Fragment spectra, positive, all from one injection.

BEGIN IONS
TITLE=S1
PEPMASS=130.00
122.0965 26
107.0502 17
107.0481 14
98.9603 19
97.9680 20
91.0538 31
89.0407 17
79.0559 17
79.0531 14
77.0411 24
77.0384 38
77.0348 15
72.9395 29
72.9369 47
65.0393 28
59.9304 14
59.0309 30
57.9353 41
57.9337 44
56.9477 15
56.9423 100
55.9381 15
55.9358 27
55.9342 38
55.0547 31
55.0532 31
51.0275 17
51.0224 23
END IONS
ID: No annotation. Retention time: 19.1 min.

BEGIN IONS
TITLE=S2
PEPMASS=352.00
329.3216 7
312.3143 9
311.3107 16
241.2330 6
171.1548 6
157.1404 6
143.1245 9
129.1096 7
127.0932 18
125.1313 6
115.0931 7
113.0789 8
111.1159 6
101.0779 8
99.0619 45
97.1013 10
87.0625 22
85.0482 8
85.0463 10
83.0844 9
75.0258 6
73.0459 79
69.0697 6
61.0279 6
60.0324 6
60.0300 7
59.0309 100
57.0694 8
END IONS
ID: By mass alone: 97.1013 C7H13+, 69.0697 C5H9+. Retention time: 19.1 min.

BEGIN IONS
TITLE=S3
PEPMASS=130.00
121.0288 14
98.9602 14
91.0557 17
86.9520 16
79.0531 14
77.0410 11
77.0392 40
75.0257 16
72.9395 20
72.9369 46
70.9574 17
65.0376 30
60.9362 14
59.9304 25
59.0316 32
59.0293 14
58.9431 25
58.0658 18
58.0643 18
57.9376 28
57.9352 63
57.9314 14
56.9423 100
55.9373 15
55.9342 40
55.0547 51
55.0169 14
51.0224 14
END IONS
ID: Unassigned. Retention time: 19.1 min.

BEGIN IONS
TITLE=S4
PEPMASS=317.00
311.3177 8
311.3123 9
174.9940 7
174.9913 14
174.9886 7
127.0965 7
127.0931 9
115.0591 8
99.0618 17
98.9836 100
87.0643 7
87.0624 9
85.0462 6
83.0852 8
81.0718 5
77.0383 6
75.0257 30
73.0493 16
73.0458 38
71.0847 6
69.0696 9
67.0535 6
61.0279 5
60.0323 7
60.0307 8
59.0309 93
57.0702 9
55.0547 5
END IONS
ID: By mass alone: 83.0852 C6H11+, 77.0383 C6H5+, 69.0696 C5H9+, 57.0702 C4H9+. Retention time: 19.1 min.

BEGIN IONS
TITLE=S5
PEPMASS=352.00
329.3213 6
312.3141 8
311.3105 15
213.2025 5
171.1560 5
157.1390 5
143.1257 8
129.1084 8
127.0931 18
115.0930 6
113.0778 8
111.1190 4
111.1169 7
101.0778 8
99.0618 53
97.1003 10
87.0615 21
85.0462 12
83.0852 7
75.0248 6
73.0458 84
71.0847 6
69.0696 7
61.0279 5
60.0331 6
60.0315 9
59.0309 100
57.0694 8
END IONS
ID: By mass alone: 111.1169 C8H15+, 83.0852 C6H11+, 69.0696 C5H9+. Retention time: 19.1 min.

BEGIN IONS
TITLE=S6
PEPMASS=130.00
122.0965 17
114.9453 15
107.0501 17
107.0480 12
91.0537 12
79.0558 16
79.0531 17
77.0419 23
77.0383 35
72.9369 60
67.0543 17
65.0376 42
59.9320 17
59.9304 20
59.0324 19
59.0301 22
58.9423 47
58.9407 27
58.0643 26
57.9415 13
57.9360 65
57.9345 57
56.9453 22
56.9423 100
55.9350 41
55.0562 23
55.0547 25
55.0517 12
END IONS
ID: No confident match or formula. Retention time: 19.1 min.

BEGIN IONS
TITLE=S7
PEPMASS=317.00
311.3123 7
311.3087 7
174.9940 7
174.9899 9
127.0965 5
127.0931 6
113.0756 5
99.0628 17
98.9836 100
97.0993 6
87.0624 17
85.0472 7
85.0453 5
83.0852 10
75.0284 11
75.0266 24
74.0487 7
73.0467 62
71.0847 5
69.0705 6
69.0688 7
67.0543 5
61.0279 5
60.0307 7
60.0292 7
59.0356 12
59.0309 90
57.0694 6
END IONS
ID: By mass alone: 83.0852 C6H11+, 67.0543 C5H7+. Retention time: 19.1 min.

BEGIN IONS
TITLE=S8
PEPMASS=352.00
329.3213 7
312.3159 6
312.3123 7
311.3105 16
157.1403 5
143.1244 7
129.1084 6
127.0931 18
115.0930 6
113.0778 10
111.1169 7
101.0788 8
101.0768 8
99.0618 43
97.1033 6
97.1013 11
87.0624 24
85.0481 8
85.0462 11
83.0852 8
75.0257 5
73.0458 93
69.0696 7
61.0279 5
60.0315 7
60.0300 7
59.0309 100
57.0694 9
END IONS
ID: By mass alone: 111.1169 C8H15+, 97.1013 C7H13+, 83.0852 C6H11+, 69.0696 C5H9+. Retention time: 19.1 min.

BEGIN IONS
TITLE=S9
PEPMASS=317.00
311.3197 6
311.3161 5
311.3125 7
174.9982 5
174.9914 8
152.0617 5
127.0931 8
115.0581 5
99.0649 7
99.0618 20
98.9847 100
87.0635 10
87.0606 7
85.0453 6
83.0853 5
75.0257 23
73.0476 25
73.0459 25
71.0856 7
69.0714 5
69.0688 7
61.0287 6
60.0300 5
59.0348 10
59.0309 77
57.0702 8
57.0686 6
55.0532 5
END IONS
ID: By mass alone: 71.0856 C5H11+, 61.0287 C2H5O2+, 57.0702 C4H9+. Retention time: 19.1 min.

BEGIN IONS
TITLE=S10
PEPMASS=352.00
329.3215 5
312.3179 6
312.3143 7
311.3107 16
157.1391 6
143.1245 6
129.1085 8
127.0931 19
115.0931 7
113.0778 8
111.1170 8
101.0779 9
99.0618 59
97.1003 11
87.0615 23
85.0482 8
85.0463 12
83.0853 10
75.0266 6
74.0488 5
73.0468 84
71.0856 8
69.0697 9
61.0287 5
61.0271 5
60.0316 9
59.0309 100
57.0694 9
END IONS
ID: By mass alone: 111.1170 C8H15+, 83.0853 C6H11+, 71.0856 C5H11+, 69.0697 C5H9+, 61.0287 C2H5O2+. Retention time: 19.1 min.

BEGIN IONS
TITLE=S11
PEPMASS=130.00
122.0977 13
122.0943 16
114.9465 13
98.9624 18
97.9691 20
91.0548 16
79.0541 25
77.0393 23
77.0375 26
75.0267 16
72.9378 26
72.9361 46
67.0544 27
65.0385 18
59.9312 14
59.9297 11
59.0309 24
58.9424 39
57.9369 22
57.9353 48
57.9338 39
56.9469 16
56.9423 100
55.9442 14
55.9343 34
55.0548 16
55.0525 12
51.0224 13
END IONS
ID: No confident match or formula. Retention time: 19.1 min.

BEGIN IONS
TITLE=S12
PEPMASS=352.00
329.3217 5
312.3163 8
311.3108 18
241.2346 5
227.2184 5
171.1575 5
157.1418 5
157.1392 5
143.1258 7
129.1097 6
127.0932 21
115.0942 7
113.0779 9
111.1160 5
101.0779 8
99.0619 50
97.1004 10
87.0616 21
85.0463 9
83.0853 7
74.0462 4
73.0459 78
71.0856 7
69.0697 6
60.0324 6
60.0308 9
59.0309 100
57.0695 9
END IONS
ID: By mass alone: 83.0853 C6H11+, 71.0856 C5H11+, 69.0697 C5H9+, 57.0695 C4H9+. Retention time: 19.1 min.

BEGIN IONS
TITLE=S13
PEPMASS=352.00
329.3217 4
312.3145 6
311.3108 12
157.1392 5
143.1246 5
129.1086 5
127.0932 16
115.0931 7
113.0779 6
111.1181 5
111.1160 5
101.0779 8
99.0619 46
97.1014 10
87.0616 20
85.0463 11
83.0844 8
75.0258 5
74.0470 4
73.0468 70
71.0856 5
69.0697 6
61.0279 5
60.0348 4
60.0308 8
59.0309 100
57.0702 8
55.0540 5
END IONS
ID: By mass alone: 97.1014 C7H13+, 71.0856 C5H11+, 69.0697 C5H9+, 57.0702 C4H9+. Retention time: 19.1 min.

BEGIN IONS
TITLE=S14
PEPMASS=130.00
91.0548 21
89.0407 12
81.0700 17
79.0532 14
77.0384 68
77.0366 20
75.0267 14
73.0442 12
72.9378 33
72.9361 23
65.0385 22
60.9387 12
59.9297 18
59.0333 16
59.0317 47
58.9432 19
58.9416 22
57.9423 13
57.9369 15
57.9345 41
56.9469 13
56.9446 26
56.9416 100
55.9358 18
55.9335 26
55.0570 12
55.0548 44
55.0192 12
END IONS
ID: Unassigned. Retention time: 19.1 min.

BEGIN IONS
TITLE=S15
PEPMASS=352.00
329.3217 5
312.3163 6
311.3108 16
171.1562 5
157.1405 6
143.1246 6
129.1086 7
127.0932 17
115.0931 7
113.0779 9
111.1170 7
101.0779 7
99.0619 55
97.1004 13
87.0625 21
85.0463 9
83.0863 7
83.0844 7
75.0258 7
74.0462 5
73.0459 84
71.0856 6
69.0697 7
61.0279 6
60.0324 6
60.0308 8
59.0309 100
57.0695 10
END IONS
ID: By mass alone: 111.1170 C8H15+, 71.0856 C5H11+, 69.0697 C5H9+, 57.0695 C4H9+. Retention time: 19.1 min.

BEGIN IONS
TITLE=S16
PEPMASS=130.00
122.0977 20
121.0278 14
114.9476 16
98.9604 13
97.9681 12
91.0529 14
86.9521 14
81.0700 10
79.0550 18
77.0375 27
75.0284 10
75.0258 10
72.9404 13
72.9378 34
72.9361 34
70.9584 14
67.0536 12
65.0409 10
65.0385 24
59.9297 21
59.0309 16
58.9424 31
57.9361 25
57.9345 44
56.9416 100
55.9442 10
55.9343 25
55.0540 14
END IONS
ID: Unassigned. Retention time: 19.1 min.

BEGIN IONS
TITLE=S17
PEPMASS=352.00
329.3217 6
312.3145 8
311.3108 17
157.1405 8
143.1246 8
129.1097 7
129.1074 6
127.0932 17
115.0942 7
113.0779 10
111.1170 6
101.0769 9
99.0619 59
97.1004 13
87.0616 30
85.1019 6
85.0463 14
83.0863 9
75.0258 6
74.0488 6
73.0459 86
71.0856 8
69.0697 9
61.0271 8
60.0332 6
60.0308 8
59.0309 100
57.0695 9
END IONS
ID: By mass alone: 111.1170 C8H15+, 71.0856 C5H11+, 69.0697 C5H9+, 57.0695 C4H9+. Retention time: 19.1 min.

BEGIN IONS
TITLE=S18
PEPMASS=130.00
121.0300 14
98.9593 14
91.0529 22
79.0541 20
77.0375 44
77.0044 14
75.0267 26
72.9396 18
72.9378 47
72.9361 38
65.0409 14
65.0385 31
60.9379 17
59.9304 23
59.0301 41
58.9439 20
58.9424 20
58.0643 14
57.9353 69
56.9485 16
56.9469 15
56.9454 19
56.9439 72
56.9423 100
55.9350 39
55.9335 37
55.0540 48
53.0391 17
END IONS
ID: Unassigned. Retention time: 19.2 min.

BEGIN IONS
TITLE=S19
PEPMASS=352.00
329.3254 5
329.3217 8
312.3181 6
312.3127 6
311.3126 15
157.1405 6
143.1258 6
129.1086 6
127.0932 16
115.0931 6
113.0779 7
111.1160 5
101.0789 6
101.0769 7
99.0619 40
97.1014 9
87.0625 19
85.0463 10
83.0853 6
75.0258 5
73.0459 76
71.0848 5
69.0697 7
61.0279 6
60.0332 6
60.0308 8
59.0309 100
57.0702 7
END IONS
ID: By mass alone: 97.1014 C7H13+, 83.0853 C6H11+, 69.0697 C5H9+, 57.0702 C4H9+. Retention time: 19.2 min.

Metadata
Run details: method: in-house method, reversed-phase LC-HRMS; run type: blank
Keywords: Network
